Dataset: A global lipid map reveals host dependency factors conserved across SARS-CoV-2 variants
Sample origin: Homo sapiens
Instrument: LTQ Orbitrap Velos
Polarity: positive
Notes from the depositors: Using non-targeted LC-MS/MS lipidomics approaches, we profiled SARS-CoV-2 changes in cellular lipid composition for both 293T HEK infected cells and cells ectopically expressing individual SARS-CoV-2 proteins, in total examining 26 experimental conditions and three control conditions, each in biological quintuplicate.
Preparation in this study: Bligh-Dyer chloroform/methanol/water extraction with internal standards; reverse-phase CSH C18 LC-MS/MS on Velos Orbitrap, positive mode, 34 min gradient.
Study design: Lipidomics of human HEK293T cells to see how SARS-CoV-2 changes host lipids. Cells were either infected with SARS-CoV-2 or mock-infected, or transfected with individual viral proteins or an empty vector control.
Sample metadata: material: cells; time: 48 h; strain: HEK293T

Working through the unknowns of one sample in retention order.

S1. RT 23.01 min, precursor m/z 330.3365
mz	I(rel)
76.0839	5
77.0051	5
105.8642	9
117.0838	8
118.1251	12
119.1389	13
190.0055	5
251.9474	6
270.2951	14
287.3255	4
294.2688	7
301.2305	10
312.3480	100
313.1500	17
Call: Tentative composition C20H44NO2+. Some main peaks are unassigned, so the spectrum may be mixed.

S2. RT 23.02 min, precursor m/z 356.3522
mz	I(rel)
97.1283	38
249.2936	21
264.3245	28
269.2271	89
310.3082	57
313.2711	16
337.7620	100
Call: Tentative composition C22H46NO2+. Some main peaks are unassigned, so the spectrum may be mixed.

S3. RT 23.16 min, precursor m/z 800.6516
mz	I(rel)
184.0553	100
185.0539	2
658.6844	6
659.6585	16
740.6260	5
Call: Tentative composition C46H91NO7P+. This scan alone may not settle the call. Some main peaks are unassigned, so the spectrum may be mixed.

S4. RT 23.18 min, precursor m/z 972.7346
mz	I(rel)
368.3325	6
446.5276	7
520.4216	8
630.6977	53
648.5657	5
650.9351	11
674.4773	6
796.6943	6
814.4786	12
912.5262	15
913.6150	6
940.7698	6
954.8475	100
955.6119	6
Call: Tentative composition C54H102NO13+. This scan alone may not settle the call.

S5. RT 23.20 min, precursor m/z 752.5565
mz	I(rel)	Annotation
95.0856	9	C7H11+
97.0650	8	C6H9O+
97.1013	8	C7H13+
120.9663	57
121.1013	9	C9H13+
135.1171	10	C10H15+
145.9980	13	C2H6NNaO3P+
164.0087	100	C2H8NNaO4P+
307.3001	36	C21H39O+
441.2383	25	C21H39NaO6P+
589.5564	32	C39H73O3+ (C2H7NNaO4P lost)
611.5385	28	C39H72NaO3+ (C2H8NO4P lost)
709.5155	98	C39H75NaO7P+ (C2H5N lost)
752.5569	13	precursor
Call: Likely formula C41H80NO7P ([M+Na]+, ion C41H80NNaO7P+). Likely class: Glycerophospholipids. This scan alone may not settle the call.

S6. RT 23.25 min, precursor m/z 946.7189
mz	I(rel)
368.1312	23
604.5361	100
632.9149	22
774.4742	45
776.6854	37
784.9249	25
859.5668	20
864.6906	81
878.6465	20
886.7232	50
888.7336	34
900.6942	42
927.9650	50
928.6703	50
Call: Tentative composition C52H100NO13+. This scan alone may not settle the call.

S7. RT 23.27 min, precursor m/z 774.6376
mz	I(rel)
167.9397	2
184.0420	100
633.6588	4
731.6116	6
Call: The ion is C44H89NO7P+. This scan alone may not settle the call.

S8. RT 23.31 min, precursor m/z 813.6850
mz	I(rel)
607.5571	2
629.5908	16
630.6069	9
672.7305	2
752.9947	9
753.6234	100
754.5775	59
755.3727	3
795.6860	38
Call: Tentative composition C47H94N2O6P+.
